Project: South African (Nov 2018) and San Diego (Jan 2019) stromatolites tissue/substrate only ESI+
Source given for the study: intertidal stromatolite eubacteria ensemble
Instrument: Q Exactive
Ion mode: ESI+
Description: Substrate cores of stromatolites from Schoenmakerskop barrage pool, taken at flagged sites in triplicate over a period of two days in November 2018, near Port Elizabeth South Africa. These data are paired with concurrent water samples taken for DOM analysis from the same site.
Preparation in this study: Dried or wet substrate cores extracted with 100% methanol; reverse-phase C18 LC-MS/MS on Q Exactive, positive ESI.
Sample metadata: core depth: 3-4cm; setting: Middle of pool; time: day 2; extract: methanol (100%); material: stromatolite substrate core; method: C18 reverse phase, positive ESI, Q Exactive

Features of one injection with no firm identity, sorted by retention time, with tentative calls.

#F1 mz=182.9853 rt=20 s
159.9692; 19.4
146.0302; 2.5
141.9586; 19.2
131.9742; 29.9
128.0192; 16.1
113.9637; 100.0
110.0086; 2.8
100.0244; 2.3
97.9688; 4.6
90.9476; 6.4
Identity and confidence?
Likely inorganic or metal-containing ion.

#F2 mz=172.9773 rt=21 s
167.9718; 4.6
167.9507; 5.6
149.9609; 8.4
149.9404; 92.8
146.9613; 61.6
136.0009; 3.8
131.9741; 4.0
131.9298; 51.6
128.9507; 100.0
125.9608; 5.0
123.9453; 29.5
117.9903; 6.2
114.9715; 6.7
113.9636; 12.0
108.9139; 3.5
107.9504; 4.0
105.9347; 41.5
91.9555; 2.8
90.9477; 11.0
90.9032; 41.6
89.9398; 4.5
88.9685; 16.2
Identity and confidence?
Likely inorganic or metal-containing ion.

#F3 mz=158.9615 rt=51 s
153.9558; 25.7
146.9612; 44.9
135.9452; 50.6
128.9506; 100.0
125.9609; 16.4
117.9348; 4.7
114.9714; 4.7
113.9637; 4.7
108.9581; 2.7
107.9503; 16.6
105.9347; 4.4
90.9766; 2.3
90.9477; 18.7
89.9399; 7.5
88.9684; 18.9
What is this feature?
Likely inorganic or metal-containing ion.

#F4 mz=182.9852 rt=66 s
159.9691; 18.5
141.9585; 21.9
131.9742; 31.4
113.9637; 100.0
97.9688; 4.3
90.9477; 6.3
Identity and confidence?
Likely inorganic or metal-containing ion.

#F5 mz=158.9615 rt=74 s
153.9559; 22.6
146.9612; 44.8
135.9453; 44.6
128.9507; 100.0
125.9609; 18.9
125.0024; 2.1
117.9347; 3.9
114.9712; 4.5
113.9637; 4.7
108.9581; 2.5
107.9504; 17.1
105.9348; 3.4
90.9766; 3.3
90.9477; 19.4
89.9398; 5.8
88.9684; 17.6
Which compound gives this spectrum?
Likely inorganic or metal-containing ion.

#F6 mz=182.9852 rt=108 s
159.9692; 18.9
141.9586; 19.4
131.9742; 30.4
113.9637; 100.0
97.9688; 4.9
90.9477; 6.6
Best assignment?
Likely inorganic or metal-containing ion.

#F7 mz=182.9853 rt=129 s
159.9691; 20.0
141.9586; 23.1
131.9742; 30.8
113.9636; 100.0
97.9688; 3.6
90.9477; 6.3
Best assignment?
Likely inorganic or metal-containing ion.

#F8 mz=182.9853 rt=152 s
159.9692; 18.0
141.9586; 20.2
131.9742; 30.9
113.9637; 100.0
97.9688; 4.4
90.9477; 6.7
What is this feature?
Likely inorganic or metal-containing ion.

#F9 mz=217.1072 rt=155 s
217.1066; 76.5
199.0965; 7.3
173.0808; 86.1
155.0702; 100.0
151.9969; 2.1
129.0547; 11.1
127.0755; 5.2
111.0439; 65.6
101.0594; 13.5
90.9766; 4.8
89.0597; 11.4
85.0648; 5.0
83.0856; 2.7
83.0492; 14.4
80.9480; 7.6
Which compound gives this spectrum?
[M+H]+ of C10H16O5; best candidate, uncertain: Lactone G (AA-DEG), O=C1CCCCC(=O)OCCOCCO1.
Ranked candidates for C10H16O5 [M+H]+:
  Lactone G (AA-DEG), O=C1CCCCC(=O)OCCOCCO1 0.62
  other 0.38
Assigned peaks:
  83.0492 C5H7O+ loss of C5H10O4
  85.0648 C5H9O+ loss of C5H8O4
  89.0597 C4H9O2+ loss of C6H8O3
  101.0594 C5H9O2+ loss of C5H8O3
  111.0439 C6H7O2+ loss of C4H10O3
  127.0755 C7H11O2+ loss of C3H6O3
  129.0547 C6H9O3+ loss of C4H8O2
  155.0702 C8H11O3+ loss of C2H6O2
  173.0808 C8H13O4+ loss of C2H4O
  199.0965 C10H15O4+ loss of H2O
  217.1066 C10H17O5+ precursor

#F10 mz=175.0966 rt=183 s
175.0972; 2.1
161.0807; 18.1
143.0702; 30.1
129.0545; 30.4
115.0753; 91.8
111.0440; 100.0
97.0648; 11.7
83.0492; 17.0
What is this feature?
Likely Dimethyl adipate, COC(=O)CCCCC(=O)OC (C8H14O4, [M+H]+).
Ranked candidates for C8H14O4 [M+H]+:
  Dimethyl adipate, COC(=O)CCCCC(=O)OC 0.75
  other 0.25
Assigned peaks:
  83.0492 C5H7O+ loss of C3H8O3
  97.0648 C6H9O+ loss of C2H6O3
  111.0440 C6H7O2+ loss of C2H8O2
  115.0753 C6H11O2+ (piece *CCCCC(=O)OC)
  129.0545 C6H9O3+ loss of C2H6O
  143.0702 C7H11O3+ loss of CH4O
  161.0807 C7H13O4+ loss of CH2
  175.0972 C8H15O4+ precursor

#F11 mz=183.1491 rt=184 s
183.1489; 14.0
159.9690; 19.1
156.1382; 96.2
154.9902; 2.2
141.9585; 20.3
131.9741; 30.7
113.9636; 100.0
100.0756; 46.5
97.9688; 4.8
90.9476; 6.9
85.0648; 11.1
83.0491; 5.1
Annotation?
Tentative composition C10H19N2O+. A better scan would help confirm this. Much of the strong signal is not assigned to this ion.

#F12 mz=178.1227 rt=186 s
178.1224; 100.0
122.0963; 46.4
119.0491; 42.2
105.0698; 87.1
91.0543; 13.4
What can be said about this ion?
Likely N-Phenethylpropionamide, CCC(=O)NCCc1ccccc1 (C11H15NO, [M+H]+).
Ranked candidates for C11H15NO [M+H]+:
  N-Phenethylpropionamide, CCC(=O)NCCc1ccccc1 0.76
  other 0.24
Assigned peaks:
  91.0543 C7H7+ benzyl/tropylium
  105.0698 C8H9+ (piece *CCc1ccccc1)
  119.0491 C8H7O+ loss of C3H9N
  122.0963 C8H12N+ (piece *NCCc1ccccc1)
  178.1224 C11H16NO+ precursor

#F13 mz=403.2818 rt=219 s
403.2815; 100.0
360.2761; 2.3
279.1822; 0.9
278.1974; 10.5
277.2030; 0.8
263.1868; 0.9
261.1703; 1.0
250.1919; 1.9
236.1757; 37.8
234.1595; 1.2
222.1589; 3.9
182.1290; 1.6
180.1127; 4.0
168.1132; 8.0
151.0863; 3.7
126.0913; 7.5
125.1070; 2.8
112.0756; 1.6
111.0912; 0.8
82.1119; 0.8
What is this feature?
No confident match or formula.

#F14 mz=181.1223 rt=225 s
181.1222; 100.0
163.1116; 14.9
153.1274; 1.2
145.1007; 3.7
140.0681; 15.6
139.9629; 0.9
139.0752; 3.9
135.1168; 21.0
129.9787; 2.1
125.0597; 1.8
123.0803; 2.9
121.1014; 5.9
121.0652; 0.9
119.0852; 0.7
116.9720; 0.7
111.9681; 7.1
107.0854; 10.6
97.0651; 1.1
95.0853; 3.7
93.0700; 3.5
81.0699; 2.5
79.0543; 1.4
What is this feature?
Likely Dihydroactinidiolide, CC1(C)CCCC2(C)OC(=O)C=C12 (C11H16O2, [M+H]+). Likely class: Benzofurans.
Ranked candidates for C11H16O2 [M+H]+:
  Dihydroactinidiolide, CC1(C)CCCC2(C)OC(=O)C=C12 0.81
  other 0.19
Assigned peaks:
  79.0543 C6H7+ loss of C5H10O2
  81.0699 C6H9+ loss of C5H8O2
  93.0700 C7H9+ loss of C4H8O2
  95.0853 C7H11+ loss of C4H6O2
  97.0651 C6H9O+ loss of C5H8O
  107.0854 C8H11+ loss of C3H6O2
  121.0652 C8H9O+ loss of C3H8O
  121.1014 C9H13+ loss of C2H4O2
  123.0803 C8H11O+ loss of C3H6O
  125.0597 C7H9O2+ loss of C4H8
  135.1168 C10H15+ loss of CH2O2
  139.0752 C8H11O2+ loss of C3H6
  145.1007 C11H13+ loss of 2 H2O
  153.1274 C10H17O+ loss of CO
  163.1116 C11H15O+ loss of H2O
  181.1222 C11H17O2+ precursor

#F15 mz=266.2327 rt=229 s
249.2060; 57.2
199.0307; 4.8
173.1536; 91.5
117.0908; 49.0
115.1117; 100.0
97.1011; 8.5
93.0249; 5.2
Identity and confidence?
Likely Tri(propylene glycol) butyl ether, CCCCOCC(C)OCC(C)OCC(C)O (C13H28O4, [M+NH4]+).
Ranked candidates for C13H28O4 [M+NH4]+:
  Tri(propylene glycol) butyl ether, CCCCOCC(C)OCC(C)OCC(C)O 0.71
  3-[3-(3-butoxypropoxy)propoxy]propan-1-ol, CCCCOCCCOCCCOCCCO 0.08
  other 0.21
Assigned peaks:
  97.1011 C7H13+ loss of C6H19NO4
  115.1117 C7H15O+ (piece *C(C)COCCCC)
  117.0908 C6H13O2+ (piece *CC(C)OCC(C)O)
  173.1536 C10H21O2+ (piece *C(C)COC(C)COCCCC)
  249.2060 C13H29O4+ loss of NH3

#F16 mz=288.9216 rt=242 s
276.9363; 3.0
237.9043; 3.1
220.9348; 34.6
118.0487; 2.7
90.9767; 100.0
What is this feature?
Likely inorganic or metal-containing ion.

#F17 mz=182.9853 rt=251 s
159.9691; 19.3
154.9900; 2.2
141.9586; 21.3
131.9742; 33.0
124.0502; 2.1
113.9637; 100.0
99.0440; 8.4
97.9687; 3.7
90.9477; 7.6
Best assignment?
Likely inorganic or metal-containing ion.

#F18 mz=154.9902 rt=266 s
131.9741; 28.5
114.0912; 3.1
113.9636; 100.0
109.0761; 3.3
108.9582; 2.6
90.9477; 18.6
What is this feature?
Likely inorganic or metal-containing ion.

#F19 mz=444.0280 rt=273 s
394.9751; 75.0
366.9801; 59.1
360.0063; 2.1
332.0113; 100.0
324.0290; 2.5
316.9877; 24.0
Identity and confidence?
Likely inorganic or metal-containing ion.

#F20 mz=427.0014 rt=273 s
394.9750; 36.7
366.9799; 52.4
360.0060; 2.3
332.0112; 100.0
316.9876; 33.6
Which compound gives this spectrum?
Precursor loses CH4O to 394.9750, C2H4O2 to 366.9799.

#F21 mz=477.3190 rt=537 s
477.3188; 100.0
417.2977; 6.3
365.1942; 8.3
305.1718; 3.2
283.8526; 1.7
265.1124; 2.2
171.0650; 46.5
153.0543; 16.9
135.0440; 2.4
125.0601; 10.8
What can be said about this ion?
C26H46NaO6+; most likely C26H46O6 as [M+Na]+. No structure assigned.
Ranked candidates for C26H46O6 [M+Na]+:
  CCCCC(CC)COC(=O)C1CCC(OC(C)=O)CC1C(=O)OCC(CC)CCCC (in silico) 0.06
  CCCCC(CC)COC(=O)C1CC(OC(C)=O)CC(C(=O)OCC(CC)CCCC)C1 (in silico) 0.04
  other 0.90
Assigned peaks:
  125.0601 C7H9O2+
  135.0440 C8H7O2+
  153.0543 C8H9O3+
  171.0650 C8H11O4+
  305.1718 C16H26NaO4+ loss of C10H20O2
  365.1942 C18H30NaO6+ loss of C8H16
  417.2977 C24H42NaO4+ loss of C2H4O2
  477.3188 C26H46NaO6+ precursor

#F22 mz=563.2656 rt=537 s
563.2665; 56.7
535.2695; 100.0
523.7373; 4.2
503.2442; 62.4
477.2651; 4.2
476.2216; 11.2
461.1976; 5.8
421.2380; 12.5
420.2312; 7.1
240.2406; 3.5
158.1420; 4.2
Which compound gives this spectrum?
Tentative composition C34H35N4O4+.
Ranked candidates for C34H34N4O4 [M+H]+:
  C=CC1=C(C)c2cc3[nH]c(cc4nc(cc5[nH]c(cc1n2)c(C)c5CCC(=O)O)C(CCOC=O)=C4C)c(C)c3C=C 0.20
  other 0.80
Assigned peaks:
  420.2312 C30H30NO+ loss of C4H5N3O3
  461.1976 C29H25N4O2+ loss of C5H10O2
  476.2216 C32H30NO3+ loss of C2H5N3O
  477.2651 C31H33N4O+ loss of C3H2O3
  503.2442 C32H31N4O2+ loss of C2H4O2
  535.2695 C33H35N4O3+ loss of CO
  563.2665 C34H35N4O4+ precursor
